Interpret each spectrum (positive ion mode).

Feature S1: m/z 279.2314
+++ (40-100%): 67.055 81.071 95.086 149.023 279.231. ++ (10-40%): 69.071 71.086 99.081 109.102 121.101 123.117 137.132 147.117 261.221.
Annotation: Tentatively the lipid FA 18:2;O (C18H32O3, [M+H-H2O]+). Retention time: 42.1 min.
Annotated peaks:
- 67.055 C5H7+
- 69.071 C5H9+
- 71.086 C5H11+
- 81.071 C6H9+
- 95.086 C7H11+
- 99.081 C6H11O+
- 109.102 C8H13+
- 121.101 C9H13+
- 123.117 C9H15+
- 137.132 C10H17+
- 147.117 C11H15+
- 279.231 C18H31O2+ precursor

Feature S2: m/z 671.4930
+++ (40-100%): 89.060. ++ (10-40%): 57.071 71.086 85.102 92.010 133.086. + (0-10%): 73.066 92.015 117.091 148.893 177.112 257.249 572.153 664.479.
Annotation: [M+H]+ of C34H70O12; a weak lead is CCCCCCCCCCCCOCCOCCOCCOCCOCCOCCOCCOCCOCCOCCOCCO or something close to it. Class: Organooxygen compounds. Retention time: 37.5 min.
Possible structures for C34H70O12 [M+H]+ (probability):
- CCCCCCCCCCCCOCCOCCOCCOCCOCCOCCOCCOCCOCCOCCOCCO, p=0.51
- none of these, p=0.49
Annotated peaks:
- 57.071 C4H9+
- 71.086 C5H11+
- 73.066 C4H9O+
- 85.102 C6H13+
- 89.060 C4H9O2+
- 117.091 C6H13O2+
- 133.086 C6H13O3+
- 177.112 C8H17O4+
- 257.249 C16H33O2+

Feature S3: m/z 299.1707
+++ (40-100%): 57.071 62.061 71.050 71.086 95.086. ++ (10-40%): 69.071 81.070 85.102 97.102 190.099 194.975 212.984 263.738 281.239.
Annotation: Fragments with one fitting formula: 97.102 C7H13+, 95.086 C7H11+, 85.102 C6H13+, 81.070 C6H9+, 71.050 C4H7O+, 69.071 C5H9+. Retention time: 35.9 min.

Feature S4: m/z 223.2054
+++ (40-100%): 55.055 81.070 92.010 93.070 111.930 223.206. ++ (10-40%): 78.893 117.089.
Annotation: Ion C15H27O+, likely [M+H]+ of C15H26O; structure open. Retention time: 34.8 min.

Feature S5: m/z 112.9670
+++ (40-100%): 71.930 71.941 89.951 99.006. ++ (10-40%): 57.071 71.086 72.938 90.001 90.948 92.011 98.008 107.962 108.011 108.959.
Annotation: Likely inorganic or metal-containing ion. Retention time: 38.9 min.

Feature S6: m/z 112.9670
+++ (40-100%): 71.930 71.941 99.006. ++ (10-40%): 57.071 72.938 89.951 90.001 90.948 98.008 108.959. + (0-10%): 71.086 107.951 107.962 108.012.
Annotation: Likely inorganic or metal-containing ion. A better scan would help confirm this. Retention time: 40.6 min.

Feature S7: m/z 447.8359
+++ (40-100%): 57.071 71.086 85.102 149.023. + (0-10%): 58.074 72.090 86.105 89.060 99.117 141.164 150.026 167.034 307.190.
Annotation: Fragments with one fitting formula: 99.117 C7H15+, 85.102 C6H13+. Retention time: 41.8 min.

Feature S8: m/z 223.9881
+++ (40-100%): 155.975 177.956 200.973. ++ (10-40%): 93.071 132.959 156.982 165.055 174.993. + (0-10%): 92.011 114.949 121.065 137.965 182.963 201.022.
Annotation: Likely inorganic or metal-containing ion. Retention time: 34.3 min.

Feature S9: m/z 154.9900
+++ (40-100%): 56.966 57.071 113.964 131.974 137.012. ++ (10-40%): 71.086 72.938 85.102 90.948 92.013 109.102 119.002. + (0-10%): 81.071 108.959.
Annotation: Not annotated. Retention time: 39.1 min.

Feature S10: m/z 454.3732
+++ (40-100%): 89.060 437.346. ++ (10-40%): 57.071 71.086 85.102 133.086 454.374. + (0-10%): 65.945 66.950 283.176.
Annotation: [M+NH4]+ of C23H48O7; a weak lead is CCCCCCCCCCCOCCOCCOCCOCCOCCOCCO or something close to it. Class: Organooxygen compounds. Retention time: 35.6 min.
Possible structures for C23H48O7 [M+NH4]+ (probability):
- CCCCCCCCCCCOCCOCCOCCOCCOCCOCCO, p=0.65
- none of these, p=0.35
Annotated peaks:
- 57.071 C4H9+
- 71.086 C5H11+
- 85.102 C6H13+
- 89.060 C4H9O2+
- 133.086 C6H13O3+
- 283.176 C12H27O7+
- 454.374 C23H52NO7+ precursor

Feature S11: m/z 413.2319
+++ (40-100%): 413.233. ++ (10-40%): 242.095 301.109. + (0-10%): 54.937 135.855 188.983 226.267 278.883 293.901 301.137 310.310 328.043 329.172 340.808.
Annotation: Ion formula probably C20H38NaO5S+. A better scan would help confirm this. Retention time: 40.4 min.

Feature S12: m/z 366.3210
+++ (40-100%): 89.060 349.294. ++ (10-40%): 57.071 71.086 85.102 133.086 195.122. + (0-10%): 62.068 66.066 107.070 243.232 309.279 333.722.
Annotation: Ion C19H44NO5+, likely [M+NH4]+ of C19H40O5; structure open. Class: Organooxygen compounds. Retention time: 35.8 min.
Possible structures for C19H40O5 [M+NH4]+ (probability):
- 2-[2-[2-(2-undecoxyethoxy)ethoxy]ethoxy]ethanol, CCCCCCCCCCCOCCOCCOCCOCCO, p=0.49
- none of these, p=0.51
Annotated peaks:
- 57.071 C4H9+
- 71.086 C5H11+
- 85.102 C6H13+
- 107.070 C4H11O3+
- 195.122 C8H19O5+

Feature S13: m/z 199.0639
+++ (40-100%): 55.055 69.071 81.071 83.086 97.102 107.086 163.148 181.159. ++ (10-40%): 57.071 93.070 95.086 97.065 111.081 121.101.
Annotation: Fragments with one fitting formula: 111.081 C7H11O+, 107.086 C8H11+, 97.065 C6H9O+, 95.086 C7H11+, 93.070 C7H9+, 83.086 C6H11+, 81.071 C6H9+. Retention time: 36.5 min.

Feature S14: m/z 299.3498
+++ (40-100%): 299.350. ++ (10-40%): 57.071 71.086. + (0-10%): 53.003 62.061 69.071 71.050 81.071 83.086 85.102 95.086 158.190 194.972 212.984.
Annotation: Fragments with one fitting formula: 95.086 C7H11+, 85.102 C6H13+, 83.086 C6H11+, 81.071 C6H9+, 71.086 C5H11+, 71.050 C4H7O+, 62.061 C2H8NO+. Retention time: 35.9 min.

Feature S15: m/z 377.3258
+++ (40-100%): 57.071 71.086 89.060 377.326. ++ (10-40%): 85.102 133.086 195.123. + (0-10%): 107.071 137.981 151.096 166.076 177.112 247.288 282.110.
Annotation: [M+H]+ of C21H44O5; a weak lead is 2-[2-[2-(2-tridecoxyethoxy)ethoxy]ethoxy]ethanol, CCCCCCCCCCCCCOCCOCCOCCOCCO or something close to it. Class: Organooxygen compounds. Retention time: 40.2 min.
Possible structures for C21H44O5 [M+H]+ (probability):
- 2-[2-[2-(2-tridecoxyethoxy)ethoxy]ethoxy]ethanol, CCCCCCCCCCCCCOCCOCCOCCOCCO, p=0.58
- none of these, p=0.42
Annotated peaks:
- 57.071 C4H9+
- 71.086 C5H11+
- 85.102 C6H13+
- 107.071 C4H11O3+
- 151.096 C6H15O4+
- 195.123 C8H19O5+
- 377.326 C21H45O5+ precursor

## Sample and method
Mass spectrometer: Q Exactive
Material: sewage sludge
Method: iterative inclusion list acquisition
Study: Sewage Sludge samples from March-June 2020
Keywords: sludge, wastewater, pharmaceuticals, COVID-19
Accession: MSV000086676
